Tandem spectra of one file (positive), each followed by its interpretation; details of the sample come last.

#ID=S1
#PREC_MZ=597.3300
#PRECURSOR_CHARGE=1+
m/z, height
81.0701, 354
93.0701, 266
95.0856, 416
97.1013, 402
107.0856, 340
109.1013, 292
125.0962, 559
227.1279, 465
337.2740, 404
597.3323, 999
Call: By mass alone: 109.1013 C8H13+, 107.0856 C8H11+, 97.1013 C7H13+, 95.0856 C7H11+, 93.0701 C7H9+, 81.0701 C6H9+. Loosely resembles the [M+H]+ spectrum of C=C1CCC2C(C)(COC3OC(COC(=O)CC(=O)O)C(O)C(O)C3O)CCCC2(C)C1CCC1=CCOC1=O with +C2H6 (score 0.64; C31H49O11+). RT = 290 s

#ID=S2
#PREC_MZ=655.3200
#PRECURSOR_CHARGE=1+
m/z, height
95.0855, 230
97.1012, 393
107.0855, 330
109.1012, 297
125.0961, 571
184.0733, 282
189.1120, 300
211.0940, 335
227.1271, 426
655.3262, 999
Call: By mass alone: 109.1012 C8H13+, 107.0855 C8H11+, 97.1012 C7H13+, 95.0855 C7H11+. RT = 280 s

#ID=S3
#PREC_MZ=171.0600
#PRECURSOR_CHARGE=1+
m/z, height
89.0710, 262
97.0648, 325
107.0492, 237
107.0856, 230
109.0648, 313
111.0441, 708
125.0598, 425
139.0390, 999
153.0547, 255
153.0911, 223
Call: By mass alone: 109.0648 C7H9O+, 107.0492 C7H7O+, 97.0648 C6H9O+. RT = 62 s

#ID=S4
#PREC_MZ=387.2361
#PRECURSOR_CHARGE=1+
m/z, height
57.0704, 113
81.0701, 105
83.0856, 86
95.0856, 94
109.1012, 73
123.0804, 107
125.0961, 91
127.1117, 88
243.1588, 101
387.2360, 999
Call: By mass alone: 109.1012 C8H13+, 95.0856 C7H11+, 83.0856 C6H11+, 81.0701 C6H9+, 57.0704 C4H9+. Formula candidates: C20H35O7+ 0.44. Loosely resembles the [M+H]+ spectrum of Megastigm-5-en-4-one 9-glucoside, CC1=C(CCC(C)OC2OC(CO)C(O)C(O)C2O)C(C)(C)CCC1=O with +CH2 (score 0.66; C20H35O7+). RT = 272 s

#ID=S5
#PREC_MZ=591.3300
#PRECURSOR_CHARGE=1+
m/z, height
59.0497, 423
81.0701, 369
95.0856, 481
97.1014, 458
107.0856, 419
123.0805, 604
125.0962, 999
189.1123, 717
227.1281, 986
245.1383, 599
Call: By mass alone: 107.0856 C8H11+, 97.1014 C7H13+, 95.0856 C7H11+, 81.0701 C6H9+, 59.0497 C3H7O+. Formula candidates: C36H47O7+ 0.28. RT = 259 s

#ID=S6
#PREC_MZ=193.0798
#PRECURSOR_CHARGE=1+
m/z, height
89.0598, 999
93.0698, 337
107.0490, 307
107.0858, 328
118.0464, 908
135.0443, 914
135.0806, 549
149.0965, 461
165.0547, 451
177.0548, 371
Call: By mass alone: 107.0858 C8H11+, 93.0698 C7H9+. RT = 56 s

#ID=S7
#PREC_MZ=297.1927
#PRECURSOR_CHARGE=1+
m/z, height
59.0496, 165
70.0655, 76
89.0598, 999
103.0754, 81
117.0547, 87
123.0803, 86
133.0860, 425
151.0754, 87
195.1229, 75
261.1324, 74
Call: By mass alone: 103.0754 C5H11O2+, 89.0598 C4H9O2+, 70.0655 C4H8N+, 59.0496 C3H7O+. Possible markers: 89.0598 (polyethylene glycol unit). RT = 113 s

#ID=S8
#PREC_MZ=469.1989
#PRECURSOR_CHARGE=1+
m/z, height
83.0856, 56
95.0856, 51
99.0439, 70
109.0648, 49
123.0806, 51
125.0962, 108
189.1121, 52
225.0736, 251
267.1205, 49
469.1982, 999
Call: By mass alone: 109.0648 C7H9O+, 95.0856 C7H11+, 83.0856 C6H11+. Formula candidates: C28H30NaO5+ 0.14. RT = 210 s

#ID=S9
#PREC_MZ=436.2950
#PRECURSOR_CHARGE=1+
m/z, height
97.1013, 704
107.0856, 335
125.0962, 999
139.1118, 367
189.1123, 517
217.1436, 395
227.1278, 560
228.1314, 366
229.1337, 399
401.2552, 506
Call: By mass alone: 139.1118 C9H15O+, 107.0856 C8H11+, 97.1013 C7H13+. RT = 244 s

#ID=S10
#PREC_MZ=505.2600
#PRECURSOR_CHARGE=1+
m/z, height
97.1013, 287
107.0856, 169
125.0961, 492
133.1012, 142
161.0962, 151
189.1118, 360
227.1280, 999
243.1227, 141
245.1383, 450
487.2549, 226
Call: By mass alone: 107.0856 C8H11+, 97.1013 C7H13+. Formula candidates: C31H37O6+ 0.10; C28H41O6S+ 0.10. RT = 231 s

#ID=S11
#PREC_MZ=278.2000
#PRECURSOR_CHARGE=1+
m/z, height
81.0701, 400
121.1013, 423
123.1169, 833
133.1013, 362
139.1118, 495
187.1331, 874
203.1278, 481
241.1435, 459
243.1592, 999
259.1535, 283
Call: Unassigned. RT = 181 s

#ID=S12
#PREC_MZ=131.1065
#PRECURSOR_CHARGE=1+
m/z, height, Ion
56.9653, 66, 
57.0704, 43, C4H9+ (C3H6O2 lost)
72.9374, 127, 
73.0651, 999, C4H9O+ (C3H6O lost)
74.0967, 53, 
87.0041, 217, 
88.0232, 120, 
90.9477, 66, 
113.9637, 172, 
122.0192, 94, 
Call: Ion C7H15O2+, likely [M+H]+ of C7H14O2; structure open. (p = 0.79). RT = 94 s.
Structure candidates for C7H14O2 [M+H]+, most likely first: 0.27 4-methoxy-4-methylpentan-2-one, COC(C)(C)CC(C)=O; 0.03 and trans-2-Isopropyl-4-methyl-1,3-dioxolane, CC1COC(C(C)C)O1; 0.70 something else

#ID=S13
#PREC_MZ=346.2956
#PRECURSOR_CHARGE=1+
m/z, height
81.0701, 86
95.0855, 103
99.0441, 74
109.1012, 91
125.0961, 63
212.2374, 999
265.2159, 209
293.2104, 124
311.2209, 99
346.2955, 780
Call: Formula candidates: C19H40NO4+ 0.63. Assuming C19H40NO4+: fragment formulas: 265.2159 C17H29O2+, 212.2374 C14H30N+, 109.1012 C8H13+, 99.0441 C5H7O2+, 95.0855 C7H11+, 81.0701 C6H9+. RT = 279 s

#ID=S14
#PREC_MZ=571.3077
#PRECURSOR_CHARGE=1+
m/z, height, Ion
83.0857, 618, C6H11+
97.1013, 761, C7H13+
107.0856, 317, C8H11+
125.0962, 999, 
153.0912, 393, C9H13O2+
175.0968, 289, C8H15O4+
189.1122, 798, C9H17O4+
213.1123, 296, C11H17O4+
227.1280, 805, C12H19O4+
383.2060, 304, C20H31O7+ (C9H16O4 lost)
Call: Ion C29H47O11+, likely [M+H]+ of C29H46O11; structure open. (p = 0.75). RT = 284 s

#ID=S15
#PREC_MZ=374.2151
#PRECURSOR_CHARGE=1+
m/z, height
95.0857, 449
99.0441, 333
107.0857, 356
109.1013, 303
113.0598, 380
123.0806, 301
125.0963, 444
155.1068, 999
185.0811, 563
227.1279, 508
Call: By mass alone: 155.1068 C9H15O2+, 113.0598 C6H9O2+, 109.1013 C8H13+, 107.0857 C8H11+, 99.0441 C5H7O2+, 95.0857 C7H11+. RT = 245 s

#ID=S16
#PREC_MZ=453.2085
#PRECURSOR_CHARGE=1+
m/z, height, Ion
97.1012, 42, C7H13+
123.0804, 32, 
125.0961, 81, 
189.1122, 62, C9H17O4+
209.0786, 655, C9H14NaO4+
211.0945, 28, C9H16NaO4+
245.1381, 43, C12H21O5+
265.1045, 139, C12H18NaO5+ (C9H16O4 lost)
267.1201, 59, C12H20NaO5+ (C9H14O4 lost)
453.2093, 999, C21H34NaO9+ precursor
Call: Ion C21H34NaO9+, likely [M+Na]+ of C21H34O9; structure open. (p = 0.89). RT = 226 s

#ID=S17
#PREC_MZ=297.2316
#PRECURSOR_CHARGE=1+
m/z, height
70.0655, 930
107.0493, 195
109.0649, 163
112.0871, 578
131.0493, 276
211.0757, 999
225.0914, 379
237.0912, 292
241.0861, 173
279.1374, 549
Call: By mass alone: 70.0655 C4H8N+. Possible markers: 70.0655 (proline immonium). RT = 186 s

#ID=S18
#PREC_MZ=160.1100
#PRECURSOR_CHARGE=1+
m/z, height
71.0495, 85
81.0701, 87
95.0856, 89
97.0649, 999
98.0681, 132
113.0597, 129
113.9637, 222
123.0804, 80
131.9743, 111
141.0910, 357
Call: By mass alone: 113.0597 C6H9O2+, 95.0856 C7H11+, 81.0701 C6H9+, 71.0495 C4H7O+. RT = 45 s

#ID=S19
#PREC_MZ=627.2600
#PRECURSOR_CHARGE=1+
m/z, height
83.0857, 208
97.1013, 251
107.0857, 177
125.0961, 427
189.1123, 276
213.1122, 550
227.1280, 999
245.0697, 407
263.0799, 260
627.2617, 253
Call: By mass alone: 107.0857 C8H11+, 97.1013 C7H13+, 83.0857 C6H11+. RT = 284 s

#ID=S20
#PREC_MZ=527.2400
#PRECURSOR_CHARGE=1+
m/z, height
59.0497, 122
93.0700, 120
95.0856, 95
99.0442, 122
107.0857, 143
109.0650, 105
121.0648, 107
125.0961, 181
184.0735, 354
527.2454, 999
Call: By mass alone: 109.0650 C7H9O+, 107.0857 C8H11+, 99.0442 C5H7O2+, 95.0856 C7H11+, 93.0700 C7H9+, 59.0497 C3H7O+. RT = 232 s

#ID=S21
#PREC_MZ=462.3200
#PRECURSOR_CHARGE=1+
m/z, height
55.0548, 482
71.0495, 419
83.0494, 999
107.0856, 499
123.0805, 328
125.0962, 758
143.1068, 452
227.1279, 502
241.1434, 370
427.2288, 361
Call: Formula candidates: C27H44NO5+ 0.52. Assuming C27H44NO5+: assigned ions: 241.1434 C13H21O4+, 227.1279 C12H19O4+, 143.1068 C8H15O2+, 107.0856 C8H11+, 83.0494 C5H7O+, 71.0495 C4H7O+, 55.0548 C4H7+. RT = 241 s

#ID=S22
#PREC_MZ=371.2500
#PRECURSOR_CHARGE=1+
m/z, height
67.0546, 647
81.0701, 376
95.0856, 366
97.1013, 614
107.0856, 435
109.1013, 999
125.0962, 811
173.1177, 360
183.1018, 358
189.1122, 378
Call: By mass alone: 109.1013 C8H13+, 107.0856 C8H11+, 97.1013 C7H13+, 95.0856 C7H11+, 81.0701 C6H9+, 67.0546 C5H7+. RT = 243 s

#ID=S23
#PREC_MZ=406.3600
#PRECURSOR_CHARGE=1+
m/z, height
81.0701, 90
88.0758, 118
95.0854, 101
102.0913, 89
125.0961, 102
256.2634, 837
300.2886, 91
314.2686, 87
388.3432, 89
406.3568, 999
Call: By mass alone: 95.0854 C7H11+, 88.0758 C4H10NO+, 81.0701 C6H9+. RT = 274 s

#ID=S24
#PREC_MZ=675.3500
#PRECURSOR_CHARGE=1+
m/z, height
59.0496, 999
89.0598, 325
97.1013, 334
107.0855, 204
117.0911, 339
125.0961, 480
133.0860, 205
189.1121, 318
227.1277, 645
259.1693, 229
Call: By mass alone: 117.0911 C6H13O2+, 107.0855 C8H11+, 97.1013 C7H13+, 89.0598 C4H9O2+, 59.0496 C3H7O+. Possible markers: 89.0598 (polyethylene glycol unit). Formula candidates: C38H52NaO9+ 0.09. RT = 283 s

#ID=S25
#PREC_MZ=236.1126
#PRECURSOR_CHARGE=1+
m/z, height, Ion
57.0340, 107, C3H5O+ (C6H13NO5 lost)
95.0491, 36, 
99.0442, 31, 
109.0648, 47, C7H9O+ (C2H9NO5 lost)
117.0546, 48, C5H9O3+ (C4H9NO3 lost)
135.0804, 46, 
159.0654, 999, C7H11O4+ (C2H7NO2 lost)
175.1118, 35, 
177.0909, 33, 
192.1383, 76, 
Call: Likely triacetin, CC(=O)OCC(COC(C)=O)OC(C)=O (C9H14O6, [M+NH4]+). (p = 0.78). RT = 154 s.
Structure candidates for C9H14O6 [M+NH4]+, most likely first: 0.78 triacetin, CC(=O)OCC(COC(C)=O)OC(C)=O; 0.09 1,1-diacetyloxypropan-2-yl acetate, CC(=O)OC(C)C(OC(C)=O)OC(C)=O; 0.03 (5-acetyloxy-1,4-dioxan-2-yl)methyl acetate, CC(=O)OCC1COC(OC(C)=O)CO1; 0.10 something else

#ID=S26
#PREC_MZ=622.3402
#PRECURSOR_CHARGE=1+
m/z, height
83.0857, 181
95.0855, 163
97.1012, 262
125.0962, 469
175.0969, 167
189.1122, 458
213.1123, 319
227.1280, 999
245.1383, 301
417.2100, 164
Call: By mass alone: 97.1012 C7H13+, 95.0855 C7H11+, 83.0857 C6H11+. RT = 260 s

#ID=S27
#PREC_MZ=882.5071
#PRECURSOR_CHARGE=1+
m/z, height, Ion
97.1013, 130, C7H13+
125.0962, 269, 
171.1016, 97, C9H15O3+
189.1124, 381, C9H17O4+
227.1281, 999, C12H19O4+
228.1315, 56, 
245.1384, 490, C12H21O5+
397.2224, 181, C21H33O7+
415.2330, 989, C21H35O8+
416.2357, 92, 
Call: Best ion formula, uncertain: C42H76NO18+. RT = 243 s

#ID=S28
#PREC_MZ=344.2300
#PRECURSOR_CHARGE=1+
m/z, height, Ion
87.0442, 413, C4H7O2+
89.0598, 999, C4H9O2+
133.0859, 648, 
144.1380, 124, 
177.1128, 170, C8H17O4+ (C6H17NO4 lost)
181.0492, 300, 
193.0503, 166, 
241.0751, 194, 
257.0705, 146, 
283.1748, 419, C12H27O7+ (C2H7NO lost)
Call: Likely heptaethylene glycol, OCCOCCOCCOCCOCCOCCOCCO (C14H30O8, [M+NH4]+). Class: Organooxygen compounds. (p = 0.73). RT = 84 s.
Structure candidates for C14H30O8 [M+NH4]+, most likely first: 0.73 heptaethylene glycol, OCCOCCOCCOCCOCCOCCOCCO; 0.27 something else

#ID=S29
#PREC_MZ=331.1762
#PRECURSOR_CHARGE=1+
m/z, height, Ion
97.0649, 435, C6H9O+
97.1013, 593, C7H13+
107.0856, 264, C8H11+
125.0598, 680, C7H9O2+
125.0962, 980, 
169.0862, 328, C9H13O3+ (C7H14O4 lost)
189.1123, 999, C9H17O4+ (C7H10O3 lost)
209.1175, 368, C12H17O3+ (C4H10O4 lost)
295.1538, 640, C16H23O5+ (2 H2O lost)
313.1641, 503, C16H25O6+ (H2O lost)
Call: Ion C16H27O7+, likely [M+H]+ of C16H26O7; structure open. (p = 0.81). RT = 200 s

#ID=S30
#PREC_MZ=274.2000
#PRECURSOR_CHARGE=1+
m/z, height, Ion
81.0701, 56, C6H9+ (C8H19NO4 lost)
84.0446, 347, C4H6NO+ (C10H22O3 lost)
95.0856, 58, C7H11+ (C7H17NO4 lost)
102.0550, 230, C4H8NO2+ (C10H20O2 lost)
107.0856, 65, C8H11+ (C6H17NO4 lost)
133.1013, 61, 
158.1178, 999, C8H16NO2+ (C6H12O2 lost)
187.0278, 79, 
257.1382, 88, 
274.2012, 540, C14H28NO4+ precursor
Call: Best ion formula, uncertain: C14H28NO4+. (p = 0.74). RT = 208 s

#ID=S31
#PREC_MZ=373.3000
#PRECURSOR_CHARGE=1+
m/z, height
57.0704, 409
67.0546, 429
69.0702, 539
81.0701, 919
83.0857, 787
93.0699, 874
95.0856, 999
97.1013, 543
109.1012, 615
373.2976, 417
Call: By mass alone: 109.1012 C8H13+, 97.1013 C7H13+, 95.0856 C7H11+, 93.0699 C7H9+, 83.0857 C6H11+, 81.0701 C6H9+, 69.0702 C5H9+, 67.0546 C5H7+, 57.0704 C4H9+. RT = 288 s

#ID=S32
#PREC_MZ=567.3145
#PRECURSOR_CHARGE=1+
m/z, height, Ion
83.0857, 115, C6H11+
89.0598, 124, C4H9O2+
97.1013, 297, C7H13+
107.0856, 135, C8H11+
125.0962, 392, 
153.0911, 999, C9H13O2+
189.1122, 270, C9H17O4+
227.1280, 306, C12H19O4+
379.2114, 205, C21H31O6+ (C9H16O4 lost)
567.3121, 181, C30H47O10+ precursor
Call: Best ion formula, uncertain: C30H47O10+. This ion alone may not settle the call. (p = 0.51). RT = 290 s

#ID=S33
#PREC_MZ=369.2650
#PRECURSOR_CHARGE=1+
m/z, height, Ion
67.0546, 544, C5H7+
71.0859, 470, C5H11+
81.0701, 676, C6H9+
93.0699, 581, C7H9+
95.0856, 550, C7H11+
101.0598, 750, C5H9O2+
107.0856, 642, C8H11+
109.1012, 528, C8H13+
151.1119, 464, C10H15O+
277.2158, 999, C18H29O2+ (C3H8O3 lost)
Call: Best ion formula, uncertain: C21H37O5+. (p = 0.80). RT = 217 s

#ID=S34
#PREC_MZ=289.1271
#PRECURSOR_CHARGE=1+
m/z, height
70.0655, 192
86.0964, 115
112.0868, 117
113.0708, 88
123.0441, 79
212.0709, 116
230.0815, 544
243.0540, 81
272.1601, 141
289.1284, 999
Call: By mass alone: 123.0441 C7H7O2+, 113.0708 C5H9N2O+, 112.0868 C5H10N3+, 86.0964 C5H12N+, 70.0655 C4H8N+. Possible markers: 86.0964 (leucine or isoleucine immonium), 70.0655 (proline immonium). RT = 42 s

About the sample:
Species: Homo sapiens
Instrument: Q Exactive
Preparation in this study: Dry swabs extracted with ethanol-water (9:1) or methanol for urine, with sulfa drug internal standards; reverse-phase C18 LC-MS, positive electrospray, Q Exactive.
Extract: ethanol-water (9:1)
Material: anal region
Method: C18 positive ESI, Q Exactive
Clinical group: healthy
Dataset: Amerindians UrbanizationGradient
Tags: feces, urine, skin, urban
Repository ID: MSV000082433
